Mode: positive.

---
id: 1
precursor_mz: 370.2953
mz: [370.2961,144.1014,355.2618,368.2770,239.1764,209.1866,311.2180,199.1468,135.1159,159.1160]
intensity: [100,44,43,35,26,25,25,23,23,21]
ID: Tentative composition C21H40NO4+. Some main peaks are unassigned, so the spectrum may be mixed. Observed at 8.0 min.

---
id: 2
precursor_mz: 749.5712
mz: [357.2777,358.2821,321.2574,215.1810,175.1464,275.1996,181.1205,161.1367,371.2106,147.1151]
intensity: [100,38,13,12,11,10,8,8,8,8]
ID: Tentative composition C48H77O6+. This scan alone may not settle the call. Estimated probability 0.78. Observed at 8.2 min.
Assigned peaks: 357.2777 C24H37O2+; 321.2574 C24H33+; 275.1996 C18H27O2+

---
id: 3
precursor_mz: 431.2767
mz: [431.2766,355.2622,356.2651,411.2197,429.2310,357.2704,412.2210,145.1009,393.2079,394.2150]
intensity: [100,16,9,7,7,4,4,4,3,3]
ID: Ion formula C24H40NaO5+; adduct and structure open. Observed at 7.1 min.

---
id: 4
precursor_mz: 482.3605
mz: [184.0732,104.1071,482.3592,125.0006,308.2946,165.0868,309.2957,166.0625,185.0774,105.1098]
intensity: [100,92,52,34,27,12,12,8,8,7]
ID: Probably LPC O-16:0, C24H52NO6P, as [M+H]+. Estimated probability 0.71. Observed at 9.4 min.
Assigned peaks: 482.3592 precursor; 184.0732 C5H15NO4P+; 166.0625 C5H13NO3P+; 125.0006 C2H6O4P+; 104.1071 C5H14NO+

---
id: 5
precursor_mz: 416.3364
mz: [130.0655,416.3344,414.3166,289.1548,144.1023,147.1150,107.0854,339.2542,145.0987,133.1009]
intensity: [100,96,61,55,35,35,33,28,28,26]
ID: Tentative composition C23H46NO5+. Observed at 7.5 min.

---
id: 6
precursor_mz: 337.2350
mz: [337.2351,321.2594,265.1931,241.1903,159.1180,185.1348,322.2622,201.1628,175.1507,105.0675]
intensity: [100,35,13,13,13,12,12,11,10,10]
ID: Formula: undetermined. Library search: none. Observed at 8.2 min.

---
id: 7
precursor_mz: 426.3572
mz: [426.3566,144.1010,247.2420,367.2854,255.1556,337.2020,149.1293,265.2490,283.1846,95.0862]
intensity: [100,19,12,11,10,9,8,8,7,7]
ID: Tentative composition C25H48NO4+. Observed at 9.8 min.

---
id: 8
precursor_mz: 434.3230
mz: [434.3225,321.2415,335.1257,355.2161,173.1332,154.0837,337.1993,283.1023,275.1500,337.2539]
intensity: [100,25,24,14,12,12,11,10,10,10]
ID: Small ions: 173.1332 C13H17+. Formula: undetermined. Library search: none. Observed at 9.8 min.

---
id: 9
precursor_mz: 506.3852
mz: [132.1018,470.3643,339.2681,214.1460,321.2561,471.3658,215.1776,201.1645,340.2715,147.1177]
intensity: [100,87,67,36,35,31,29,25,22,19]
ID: [M+H]+ of C30H51NO5; probably leucinodeoxycholic acid, CC(C)CC(NC(=O)CCC(C)C1CCC2C3CCC4CC(O)CCC4(C)C3CC(O)C12C)C(=O)O or a near isomer. Class: Steroids and steroid derivatives. Estimated probability 0.73. Observed at 8.6 min.
Candidates for C30H51NO5 [M+H]+, with the chance of each: leucinodeoxycholic acid, CC(C)CC(NC(=O)CCC(C)C1CCC2C3CCC4CC(O)CCC4(C)C3CC(O)C12C)C(=O)O 73%; Ile-DCA, CCC(C)C(NC(=O)CCC(C)C1CCC2C3CCC4CC(O)CCC4(C)C3CC(O)C12C)C(=O)O 3%; none of these 24%
Assigned peaks: 470.3643 C30H48NO3+; 215.1776 C16H23+; 201.1645 C15H21+; 147.1177 C11H15+; 132.1018 C6H14NO2+

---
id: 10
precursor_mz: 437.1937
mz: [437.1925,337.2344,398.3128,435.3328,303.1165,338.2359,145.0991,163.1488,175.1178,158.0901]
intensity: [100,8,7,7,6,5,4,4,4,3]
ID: Tentative composition C24H30NaO6+. Observed at 8.0 min.

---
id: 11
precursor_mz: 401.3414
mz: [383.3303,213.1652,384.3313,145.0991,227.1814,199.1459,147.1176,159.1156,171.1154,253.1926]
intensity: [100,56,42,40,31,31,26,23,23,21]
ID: [M+H-2H2O]+ of C27H48O4; probably 5beta-cholestane-3alpha,7alpha,12alpha,26-tetrol, CC(CO)CCCC(C)C1CCC2C3C(O)CC4CC(O)CCC4(C)C3CC(O)C12C or a near isomer. Observed at 8.7 min.

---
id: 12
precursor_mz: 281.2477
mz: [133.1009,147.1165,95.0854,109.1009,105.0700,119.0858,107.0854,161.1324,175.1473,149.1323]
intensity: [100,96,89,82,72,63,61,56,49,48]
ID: Ion C18H33O2+, likely [M+H]+ of C18H32O2; structure open. Estimated probability 0.79. Observed at 9.6 min.
Assigned peaks: 149.1323 C11H17+; 147.1165 C11H15+; 133.1009 C10H13+; 119.0858 C9H11+; 109.1009 C8H13+; 107.0854 C8H11+; 105.0700 C8H9+; 95.0854 C7H11+

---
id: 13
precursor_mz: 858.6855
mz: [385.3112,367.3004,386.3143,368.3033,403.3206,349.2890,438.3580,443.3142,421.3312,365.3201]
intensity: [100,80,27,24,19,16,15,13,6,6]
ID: Tentative composition C52H92NO8+. Another ion of the same compound would help confirm this. Estimated probability 0.60. Observed at 8.5 min.
Assigned peaks: 443.3142 C28H43O4+; 438.3580 C26H48NO4+; 421.3312 C26H45O4+; 403.3206 C26H43O3+; 385.3112 C26H41O2+; 367.3004 C26H39O+; 365.3201 C27H41+; 349.2890 C26H37+

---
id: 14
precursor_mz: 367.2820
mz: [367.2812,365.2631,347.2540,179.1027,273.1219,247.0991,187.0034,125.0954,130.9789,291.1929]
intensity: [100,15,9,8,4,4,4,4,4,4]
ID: Formula: undetermined. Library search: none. Observed at 9.7 min.

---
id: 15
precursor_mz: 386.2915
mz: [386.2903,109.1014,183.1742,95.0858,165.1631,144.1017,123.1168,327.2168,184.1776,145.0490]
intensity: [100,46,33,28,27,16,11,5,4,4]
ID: Ion C21H40NO5+, likely [M+H]+ of C21H39NO5; structure open. Estimated probability 0.84. Observed at 7.3 min.
Assigned peaks: 386.2903 precursor; 327.2168 C18H31O5+; 183.1742 C12H23O+; 165.1631 C12H21+; 145.0490 C6H9O4+; 144.1017 C7H14NO2+; 123.1168 C9H15+; 109.1014 C8H13+; 95.0858 C7H11+

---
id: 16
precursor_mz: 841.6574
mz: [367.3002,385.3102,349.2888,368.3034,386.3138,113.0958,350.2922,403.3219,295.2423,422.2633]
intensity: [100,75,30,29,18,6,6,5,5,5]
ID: Tentative composition C52H89O8+. Estimated probability 0.75. Observed at 8.5 min.
Candidates for C26H44O4 [2M+H]+, with the chance of each: CCC(=O)CCC(C)C1CCC2C3C(O)CC4CC(O)CCC4(C)C3CC(O)C12C 30%; none of these 70%
Assigned peaks: 403.3219 C26H43O3+; 385.3102 C26H41O2+; 367.3002 C26H39O+; 349.2888 C26H37+; 295.2423 C22H31+; 113.0958 C7H13O+

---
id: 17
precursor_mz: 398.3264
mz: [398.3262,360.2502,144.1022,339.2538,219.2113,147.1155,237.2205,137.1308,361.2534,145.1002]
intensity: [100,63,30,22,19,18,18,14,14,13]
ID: Tentative composition C23H44NO4+. Observed at 8.9 min.

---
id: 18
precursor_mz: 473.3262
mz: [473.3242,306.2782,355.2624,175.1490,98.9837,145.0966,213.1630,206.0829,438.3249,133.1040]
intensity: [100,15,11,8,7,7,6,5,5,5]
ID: Small ions: 145.0966 C6H13N2O2+. Formula: undetermined. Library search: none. Observed at 8.6 min.

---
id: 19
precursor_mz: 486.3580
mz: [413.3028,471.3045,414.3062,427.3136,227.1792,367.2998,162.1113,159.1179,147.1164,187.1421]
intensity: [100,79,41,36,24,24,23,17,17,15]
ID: Tentative composition C30H48NO4+. Some main peaks are unassigned, so the spectrum may be mixed. Observed at 7.6 min.

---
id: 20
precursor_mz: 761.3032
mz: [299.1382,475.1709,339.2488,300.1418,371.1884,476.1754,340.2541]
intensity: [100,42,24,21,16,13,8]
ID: Tentatively Bilirubin glucuronide, C=CC1=C(C)C(=Cc2[nH]c(Cc3[nH]c(C=C4NC(=O)C(C)=C4C=C)c(C)c3CCC(=O)O)c(CCC(=O)OC3OC(C(=O)O)C(O)C(O)C3O)c2C)NC1=O or a related isomer (C39H44N4O12, [M+H]+). Estimated probability 0.52. Observed at 7.8 min.
Candidates for C39H44N4O12 [M+H]+, with the chance of each: Bilirubin glucuronide, C=CC1=C(C)C(=Cc2[nH]c(Cc3[nH]c(C=C4NC(=O)C(C)=C4C=C)c(C)c3CCC(=O)O)c(CCC(=O)OC3OC(C(=O)O)C(O)C(O)C3O)c2C)NC1=O 23%; mono(glucosyluronic acid)bilirubin, C=CC1=C(C)C(=Cc2[nH]c(Cc3[nH]c(C=C4NC(=O)C(C)=C4C=C)c(C)c3CCC(=O)OC3OC(C(=O)O)C(O)C(O)C3O)c(CCC(=O)O)c2C)NC1=O 21%; C=CC1=C(C)C(=Cc2[nH]c(Cc3[nH]c(C=C4NC(=O)C(C)=C4C=C)c(C)c3CCC(=O)O)c(CCC(=O)OC3C(O)C(O)OC(C(=O)O)C3O)c2C)NC1=O 3%; C=CC1=C(C)C(=Cc2[nH]c(Cc3[nH]c(C=C4NC(=O)C(C)=C4C=C)c(C)c3CCC(=O)O)c(CCC(=O)OC3C(O)OC(C(=O)O)C(O)C3O)c2C)NC1=O 3%; none of these 50%
Assigned peaks: 299.1382 C17H19N2O3+

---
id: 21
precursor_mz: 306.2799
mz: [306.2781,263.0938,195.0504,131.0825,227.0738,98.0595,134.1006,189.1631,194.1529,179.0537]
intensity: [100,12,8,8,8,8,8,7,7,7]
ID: Tentative composition C20H36NO+. This scan alone may not settle the call. Observed at 8.5 min.

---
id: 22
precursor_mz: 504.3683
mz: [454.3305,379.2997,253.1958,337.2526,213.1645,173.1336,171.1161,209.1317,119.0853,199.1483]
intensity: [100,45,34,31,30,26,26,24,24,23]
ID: Tentative composition C30H50NO5+. Estimated probability 0.54. Observed at 7.6 min.
Assigned peaks: 454.3305 C29H44NO3+; 379.2997 C27H39O+; 253.1958 C19H25+; 213.1645 C16H21+; 209.1317 C16H17+; 199.1483 C15H19+; 171.1161 C13H15+; 119.0853 C9H11+

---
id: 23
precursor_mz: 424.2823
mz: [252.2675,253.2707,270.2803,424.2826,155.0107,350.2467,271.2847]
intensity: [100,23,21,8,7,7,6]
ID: Tentatively the lipid LPE O-15:1 (C20H42NO6P, [M+H]+). Estimated probability 0.82. Observed at 8.9 min.
Assigned peaks: 424.2826 precursor; 350.2467 C17H37NO4P+; 270.2803 C17H36NO+; 252.2675 C17H34N+; 155.0107 C3H8O5P+

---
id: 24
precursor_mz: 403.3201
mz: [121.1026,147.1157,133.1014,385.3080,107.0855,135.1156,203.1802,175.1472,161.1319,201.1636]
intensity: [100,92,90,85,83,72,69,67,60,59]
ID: Ion formula C26H43O3+; adduct and structure open. Class: Steroids and steroid derivatives. Estimated probability 1.00. Observed at 9.3 min.
Assigned peaks: 385.3080 C26H41O2+; 203.1802 C15H23+; 201.1636 C15H21+; 175.1472 C13H19+; 161.1319 C12H17+; 147.1157 C11H15+; 135.1156 C10H15+; 133.1014 C10H13+; 107.0855 C8H11+

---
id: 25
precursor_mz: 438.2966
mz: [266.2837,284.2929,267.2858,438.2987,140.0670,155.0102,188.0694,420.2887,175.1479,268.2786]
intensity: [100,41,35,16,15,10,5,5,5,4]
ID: Probably LPE O-16:1, C21H44NO6P, as [M+H]+. Estimated probability 0.76. Observed at 9.3 min.
Assigned peaks: 438.2987 precursor; 420.2887 C21H43NO5P+; 284.2929 C18H38NO+; 266.2837 C18H36N+; 175.1479 C13H19+; 155.0102 C3H8O5P+

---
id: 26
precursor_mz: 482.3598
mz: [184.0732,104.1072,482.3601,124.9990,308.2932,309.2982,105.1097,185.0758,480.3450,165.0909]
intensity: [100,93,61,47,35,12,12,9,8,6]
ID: Probably LPC O-16:0, C24H52NO6P, as [M+H]+. Estimated probability 0.71. Observed at 9.4 min.
Assigned peaks: 482.3601 precursor; 184.0732 C5H15NO4P+; 165.0909 C10H13O2+; 124.9990 C2H6O4P+; 104.1072 C5H14NO+

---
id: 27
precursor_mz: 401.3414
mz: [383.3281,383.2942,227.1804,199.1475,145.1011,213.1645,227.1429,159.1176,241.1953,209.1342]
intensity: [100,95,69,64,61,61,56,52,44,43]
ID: [M+H-2H2O]+ of C27H48O4; probably 5beta-cholestane-3alpha,7alpha,12alpha,26-tetrol, CC(CO)CCCC(C)C1CCC2C3C(O)CC4CC(O)CCC4(C)C3CC(O)C12C or a near isomer. Class: Steroids and steroid derivatives. Estimated probability 0.78. Observed at 8.7 min.
Assigned peaks: 383.3281 C27H43O+; 241.1953 C18H25+; 227.1804 C17H23+; 213.1645 C16H21+; 199.1475 C15H19+; 159.1176 C12H15+; 145.1011 C11H13+

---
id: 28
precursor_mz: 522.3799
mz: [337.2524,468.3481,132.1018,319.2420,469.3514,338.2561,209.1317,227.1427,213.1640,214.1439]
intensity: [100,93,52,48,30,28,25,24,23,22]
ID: Ion formula C30H52NO6+; adduct and structure open. Class: Steroids and steroid derivatives. Estimated probability 1.00. Observed at 7.6 min.
Assigned peaks: 468.3481 C30H46NO3+; 227.1427 C16H19O+; 214.1439 C11H20NO3+; 213.1640 C16H21+; 209.1317 C16H17+; 132.1018 C6H14NO2+

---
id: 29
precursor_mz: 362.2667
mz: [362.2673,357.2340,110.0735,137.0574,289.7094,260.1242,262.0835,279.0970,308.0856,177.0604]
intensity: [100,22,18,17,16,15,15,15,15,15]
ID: Tentative composition C22H36NO3+. This scan alone may not settle the call. Some main peaks are unassigned, so the spectrum may be mixed. Observed at 8.0 min.

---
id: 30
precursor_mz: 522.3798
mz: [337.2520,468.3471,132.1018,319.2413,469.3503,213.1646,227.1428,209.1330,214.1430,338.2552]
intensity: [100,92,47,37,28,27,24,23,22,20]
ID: Ion formula C30H52NO6+; adduct and structure open. Class: Steroids and steroid derivatives. Estimated probability 1.00. Observed at 7.5 min.
Assigned peaks: 468.3471 C30H46NO3+; 227.1428 C16H19O+; 214.1430 C11H20NO3+; 213.1646 C16H21+; 209.1330 C16H17+; 132.1018 C6H14NO2+

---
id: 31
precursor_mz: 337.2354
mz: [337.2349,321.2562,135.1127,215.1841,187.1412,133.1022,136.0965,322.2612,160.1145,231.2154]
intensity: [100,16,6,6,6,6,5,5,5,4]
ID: Small ions: 136.0965 C5H14NO3+. Formula: undetermined. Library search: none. Observed at 8.2 min.

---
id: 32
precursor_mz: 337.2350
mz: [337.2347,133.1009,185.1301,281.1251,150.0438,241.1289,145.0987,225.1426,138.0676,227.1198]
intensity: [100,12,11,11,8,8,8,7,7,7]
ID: Tentative composition C20H33O4+. This scan alone may not settle the call. Observed at 8.0 min.

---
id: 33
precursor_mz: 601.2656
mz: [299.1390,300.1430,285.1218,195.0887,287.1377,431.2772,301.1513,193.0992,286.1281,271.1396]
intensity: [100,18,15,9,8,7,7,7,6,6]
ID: Tentative composition C33H37N4O7+. Estimated probability 0.56. Observed at 7.1 min.
Candidates for C33H36N4O7 [M+H]+, with the chance of each: C=CC1=C(C)C(=Cc2[nH]c(Cc3[nH]c(C=C4NC(=O)C(C)=C4C=C)c(C)c3CCC(=O)O)c(CCC(=O)O)c2C)N(O)C1=O 7%; C=CC1=C(C)C(=Cc2[nH]c(Cc3[nH]c(C=C4NC(=O)C(C)=C4C=C)c(C)c3CCC(=O)O)c(CCC(=O)O)c2C)[NH+]([O-])C1=O 5%; C=CC1=C(C)C(=Cc2[nH]c(CC3=C(CCC(=O)O)C4(C)OC5(C=C4N3)NC(=O)C(C)=C5C=C)c(CCC(=O)O)c2C)NC1=O 4%; none of these 84%
Assigned peaks: 301.1513 C12H21N4O5+; 299.1390 C17H19N2O3+; 287.1377 C16H19N2O3+; 285.1218 C16H17N2O3+; 271.1396 C11H19N4O4+

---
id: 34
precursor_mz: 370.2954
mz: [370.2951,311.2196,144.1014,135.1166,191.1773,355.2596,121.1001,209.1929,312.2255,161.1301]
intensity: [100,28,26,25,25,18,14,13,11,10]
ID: Ion formula C21H40NO4+; adduct and structure open. Observed at 8.1 min.

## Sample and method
Listed for the study as a whole: Homo sapiens, Rattus norvegicus
Mass spectrometer: maXis
Preparation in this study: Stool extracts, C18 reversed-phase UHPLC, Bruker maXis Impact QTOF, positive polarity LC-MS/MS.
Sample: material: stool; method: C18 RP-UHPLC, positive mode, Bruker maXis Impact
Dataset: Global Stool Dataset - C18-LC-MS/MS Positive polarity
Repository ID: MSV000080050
